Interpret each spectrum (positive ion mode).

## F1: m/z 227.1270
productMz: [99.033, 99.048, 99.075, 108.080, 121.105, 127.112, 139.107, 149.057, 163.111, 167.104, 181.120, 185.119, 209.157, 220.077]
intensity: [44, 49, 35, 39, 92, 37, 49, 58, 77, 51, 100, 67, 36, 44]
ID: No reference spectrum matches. No formula scored well. Losses from the precursor: C2H2O to 185.119, CH2O2 + H2O to 163.111. RT 3.2 min.

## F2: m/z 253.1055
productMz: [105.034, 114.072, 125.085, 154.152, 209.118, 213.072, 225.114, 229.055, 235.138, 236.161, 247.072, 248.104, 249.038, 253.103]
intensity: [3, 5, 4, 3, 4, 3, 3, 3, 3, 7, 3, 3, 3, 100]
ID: Tentative composition C11H18NaO5+. This ion alone may not settle the call. RT 3.3 min.

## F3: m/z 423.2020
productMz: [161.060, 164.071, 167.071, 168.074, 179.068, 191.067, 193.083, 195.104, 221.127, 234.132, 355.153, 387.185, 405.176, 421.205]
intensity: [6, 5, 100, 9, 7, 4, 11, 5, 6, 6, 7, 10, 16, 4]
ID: Main product ions: 387.185 C22H27O6+, 167.071 C9H11O3+. Tentative composition C22H31O8+. RT 3.0 min.
Structure candidates for C22H30O8 [M+H]+, most likely first: 5,5'-Dimethoxysecoisolariciresinol, COc1cc(CC(CO)C(CO)Cc2cc(OC)c(O)c(OC)c2)cc(OC)c1O 29%; other 71%

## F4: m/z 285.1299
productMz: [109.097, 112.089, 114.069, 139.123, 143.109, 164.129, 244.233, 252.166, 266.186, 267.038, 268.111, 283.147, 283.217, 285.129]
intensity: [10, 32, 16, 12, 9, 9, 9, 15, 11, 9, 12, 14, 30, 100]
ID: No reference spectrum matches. No formula scored well. Losses from the precursor: C6H8O6 to 109.097. RT 2.9 min.

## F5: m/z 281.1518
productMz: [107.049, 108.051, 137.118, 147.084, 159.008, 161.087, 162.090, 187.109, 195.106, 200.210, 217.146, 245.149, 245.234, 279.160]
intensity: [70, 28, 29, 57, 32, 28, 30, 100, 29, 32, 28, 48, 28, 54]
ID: Tentative composition C19H21O2+. A better scan would help confirm this. RT 3.2 min.

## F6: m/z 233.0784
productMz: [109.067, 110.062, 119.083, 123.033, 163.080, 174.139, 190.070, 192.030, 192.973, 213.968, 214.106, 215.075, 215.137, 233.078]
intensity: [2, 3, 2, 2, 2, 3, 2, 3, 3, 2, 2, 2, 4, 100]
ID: Composition C11H14NaO4+; not identified further. This ion alone may not settle the call. RT 3.2 min.

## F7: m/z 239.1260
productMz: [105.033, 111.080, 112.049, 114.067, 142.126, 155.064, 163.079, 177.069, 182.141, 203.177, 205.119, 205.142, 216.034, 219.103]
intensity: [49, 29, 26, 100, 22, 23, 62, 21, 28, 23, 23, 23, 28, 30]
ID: Composition C13H19O4+; not identified further. A better scan would help confirm this. RT 3.2 min.

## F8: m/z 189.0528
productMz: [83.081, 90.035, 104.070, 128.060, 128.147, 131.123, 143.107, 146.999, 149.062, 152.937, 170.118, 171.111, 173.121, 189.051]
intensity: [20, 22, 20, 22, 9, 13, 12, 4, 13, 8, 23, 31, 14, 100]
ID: Tentative composition C9H10NaO3+. This ion alone may not settle the call. Some main peaks are unassigned, so the spectrum may be mixed. RT 3.0 min.

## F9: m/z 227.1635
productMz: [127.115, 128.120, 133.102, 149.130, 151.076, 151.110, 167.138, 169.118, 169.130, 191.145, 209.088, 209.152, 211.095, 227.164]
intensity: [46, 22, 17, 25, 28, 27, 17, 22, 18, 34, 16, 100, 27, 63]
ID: Tentative composition C13H23O3+. RT 2.9 min.

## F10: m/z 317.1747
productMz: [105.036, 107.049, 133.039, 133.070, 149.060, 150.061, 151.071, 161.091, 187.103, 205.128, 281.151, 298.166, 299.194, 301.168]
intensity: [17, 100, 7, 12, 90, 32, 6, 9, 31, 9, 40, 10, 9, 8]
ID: C19H25O4+; most likely C19H24O4 as [M+H]+. No structure assigned. RT 3.2 min.

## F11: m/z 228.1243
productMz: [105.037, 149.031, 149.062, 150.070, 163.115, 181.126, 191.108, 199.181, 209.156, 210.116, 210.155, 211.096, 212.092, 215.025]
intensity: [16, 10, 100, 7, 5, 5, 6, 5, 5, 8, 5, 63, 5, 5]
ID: [M+NH4]+ of C11H14O4, probably 2-(2-Hydroxyethoxy)ethyl benzoate, O=C(OCCOCCO)c1ccccc1. Likely class: Benzene and substituted derivatives. A better scan would help confirm this. RT 3.3 min.
Structure candidates for C11H14O4 [M+NH4]+, most likely first: 2-(2-Hydroxyethoxy)ethyl benzoate, O=C(OCCOCCO)c1ccccc1 70%; other 30%

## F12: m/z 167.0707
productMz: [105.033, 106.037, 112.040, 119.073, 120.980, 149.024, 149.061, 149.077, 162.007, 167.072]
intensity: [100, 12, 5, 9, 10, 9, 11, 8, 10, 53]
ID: [M+H]+ of C9H10O3; best candidate, uncertain: 2-Hydroxyethyl benzoate, O=C(OCCO)c1ccccc1. A better scan would help confirm this. RT 3.0 min.
Structure candidates for C9H10O3 [M+H]+, most likely first: 2-Hydroxyethyl benzoate, O=C(OCCO)c1ccccc1 64%; other 36%

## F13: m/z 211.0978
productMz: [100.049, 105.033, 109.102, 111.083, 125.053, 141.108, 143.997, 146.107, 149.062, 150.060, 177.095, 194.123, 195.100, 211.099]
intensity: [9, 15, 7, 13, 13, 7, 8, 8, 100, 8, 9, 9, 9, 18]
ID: Tentative composition C11H15O4+. A better scan would help confirm this. Some main peaks are unassigned, so the spectrum may be mixed. RT 3.1 min.

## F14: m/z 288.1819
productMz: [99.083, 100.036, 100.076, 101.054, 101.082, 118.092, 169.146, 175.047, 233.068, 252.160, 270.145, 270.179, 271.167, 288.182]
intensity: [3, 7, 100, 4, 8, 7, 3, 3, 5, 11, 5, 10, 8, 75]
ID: Tentative composition C14H26NO5+. A better scan would help confirm this. RT 3.1 min.

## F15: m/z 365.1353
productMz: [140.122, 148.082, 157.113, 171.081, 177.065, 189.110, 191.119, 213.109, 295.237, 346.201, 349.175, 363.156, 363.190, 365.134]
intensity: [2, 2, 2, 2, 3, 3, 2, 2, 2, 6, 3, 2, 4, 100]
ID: Tentative composition C20H22NaO5+. This ion alone may not settle the call. RT 3.1 min.

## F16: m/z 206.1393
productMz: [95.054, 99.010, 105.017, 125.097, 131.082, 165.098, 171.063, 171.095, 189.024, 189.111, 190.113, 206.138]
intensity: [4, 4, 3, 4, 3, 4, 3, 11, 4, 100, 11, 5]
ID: [M+NH4]+ of C9H16O4; best candidate, uncertain: Azelaic acid, O=C(O)CCCCCCCC(=O)O. A better scan would help confirm this. RT 3.1 min.
Structure candidates for C9H16O4 [M+NH4]+, most likely first: Azelaic acid, O=C(O)CCCCCCCC(=O)O 62%; Nonate, CCCCCC(CC(=O)O)C(=O)O 3%; other 35%

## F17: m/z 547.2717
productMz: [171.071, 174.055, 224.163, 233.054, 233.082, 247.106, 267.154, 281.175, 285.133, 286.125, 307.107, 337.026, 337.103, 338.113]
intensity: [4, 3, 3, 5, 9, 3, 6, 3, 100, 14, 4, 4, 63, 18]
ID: Tentatively the lipid MG 9:1;O2 (C12H22O6, [2M+Na]+). This ion alone may not settle the call. RT 3.0 min.

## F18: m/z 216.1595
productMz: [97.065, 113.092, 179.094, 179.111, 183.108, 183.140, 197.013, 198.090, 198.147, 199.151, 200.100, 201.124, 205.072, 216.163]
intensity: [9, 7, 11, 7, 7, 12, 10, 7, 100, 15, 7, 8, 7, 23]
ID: Tentative composition C11H22NO3+. RT 3.4 min.

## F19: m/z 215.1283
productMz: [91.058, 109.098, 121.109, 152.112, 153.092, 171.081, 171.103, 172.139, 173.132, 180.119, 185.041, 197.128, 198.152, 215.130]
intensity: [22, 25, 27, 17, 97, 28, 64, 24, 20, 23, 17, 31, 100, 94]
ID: Tentative composition C11H19O4+. A better scan would help confirm this. Some main peaks are unassigned, so the spectrum may be mixed. RT 3.1 min.

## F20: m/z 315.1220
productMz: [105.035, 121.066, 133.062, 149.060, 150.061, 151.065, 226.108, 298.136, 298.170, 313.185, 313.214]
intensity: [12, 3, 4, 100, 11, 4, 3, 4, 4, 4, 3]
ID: C18H19O5+; most likely C18H18O5 as [M+H]+. No structure assigned. A better scan would help confirm this. RT 3.2 min.

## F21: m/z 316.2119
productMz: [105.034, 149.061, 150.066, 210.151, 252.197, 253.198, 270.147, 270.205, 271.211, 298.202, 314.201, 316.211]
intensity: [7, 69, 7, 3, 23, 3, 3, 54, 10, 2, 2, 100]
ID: Tentative composition C16H30NO5+. RT 3.0 min.

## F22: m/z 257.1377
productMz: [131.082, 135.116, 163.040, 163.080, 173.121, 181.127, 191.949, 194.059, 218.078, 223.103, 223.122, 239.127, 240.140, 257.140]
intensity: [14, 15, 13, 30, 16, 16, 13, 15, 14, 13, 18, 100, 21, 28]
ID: Tentative composition C13H21O5+. This ion alone may not settle the call. Some main peaks are unassigned, so the spectrum may be mixed. RT 3.3 min.

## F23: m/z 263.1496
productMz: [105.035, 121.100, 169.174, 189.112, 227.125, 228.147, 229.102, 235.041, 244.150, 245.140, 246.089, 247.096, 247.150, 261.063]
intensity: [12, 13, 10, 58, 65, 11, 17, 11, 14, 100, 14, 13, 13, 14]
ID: Composition C12H23O6+; not identified further. A better scan would help confirm this. RT 3.0 min.

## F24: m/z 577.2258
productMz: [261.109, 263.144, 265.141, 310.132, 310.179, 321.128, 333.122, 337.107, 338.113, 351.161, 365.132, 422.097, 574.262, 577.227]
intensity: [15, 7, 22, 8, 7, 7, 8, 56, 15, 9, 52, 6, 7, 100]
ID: C27H38NaO12+; most likely C27H38O12 as [M+Na]+. No structure assigned. This ion alone may not settle the call. RT 3.0 min.

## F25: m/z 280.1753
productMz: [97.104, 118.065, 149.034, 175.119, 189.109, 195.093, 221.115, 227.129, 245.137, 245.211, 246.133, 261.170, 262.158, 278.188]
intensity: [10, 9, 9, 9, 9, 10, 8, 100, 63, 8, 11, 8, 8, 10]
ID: Tentatively the lipid MG 9:1;O2 (C12H22O6, [M+NH4]+). RT 3.0 min.

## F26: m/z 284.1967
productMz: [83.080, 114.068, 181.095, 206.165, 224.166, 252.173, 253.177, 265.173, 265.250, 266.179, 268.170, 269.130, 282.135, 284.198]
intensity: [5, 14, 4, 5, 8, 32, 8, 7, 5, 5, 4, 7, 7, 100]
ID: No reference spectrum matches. No formula scored well. Losses from the precursor: CH4O to 252.173. RT 3.1 min.

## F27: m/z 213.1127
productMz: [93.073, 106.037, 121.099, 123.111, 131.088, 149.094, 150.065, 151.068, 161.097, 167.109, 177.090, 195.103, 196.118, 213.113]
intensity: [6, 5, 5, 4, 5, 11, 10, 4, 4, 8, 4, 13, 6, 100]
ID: Tentative composition C11H17O4+. RT 3.2 min.

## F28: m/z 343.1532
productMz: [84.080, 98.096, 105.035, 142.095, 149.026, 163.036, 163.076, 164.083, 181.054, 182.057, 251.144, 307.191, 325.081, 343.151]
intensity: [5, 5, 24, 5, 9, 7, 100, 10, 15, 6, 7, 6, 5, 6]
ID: Likely Di(propylene glycol) dibenzoate, CC(COCC(C)OC(=O)c1ccccc1)OC(=O)c1ccccc1 or a close isomer (C20H22O5, [M+H]+). RT 3.0 min.
Structure candidates for C20H22O5 [M+H]+, most likely first: Di(propylene glycol) dibenzoate, CC(COCC(C)OC(=O)c1ccccc1)OC(=O)c1ccccc1 43%; 2-(2-benzoyloxypropoxy)propyl benzoate, CC(COC(=O)c1ccccc1)OCC(C)OC(=O)c1ccccc1 10%; 3-(3-benzoyloxypropoxy)propyl benzoate, O=C(OCCCOCCCOC(=O)c1ccccc1)c1ccccc1 7%; other 40%

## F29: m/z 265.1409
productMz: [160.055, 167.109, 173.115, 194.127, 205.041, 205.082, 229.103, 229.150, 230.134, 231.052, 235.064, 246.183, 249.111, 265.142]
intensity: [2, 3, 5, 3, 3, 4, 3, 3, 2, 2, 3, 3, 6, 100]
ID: Tentative composition C15H21O4+. A better scan would help confirm this. RT 3.2 min.

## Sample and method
Organism or sample type: Homo sapiens
MS platform: maXis
Preparation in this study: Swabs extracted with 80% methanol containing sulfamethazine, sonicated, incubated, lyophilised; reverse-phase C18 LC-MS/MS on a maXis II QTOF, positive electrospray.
Run details: treatment: decomposition of donor body outdoors; extract: 80% methanol; material: skin swab; method: reverse phase C18, positive ESI, maXis II; clinical group: deceased
Project: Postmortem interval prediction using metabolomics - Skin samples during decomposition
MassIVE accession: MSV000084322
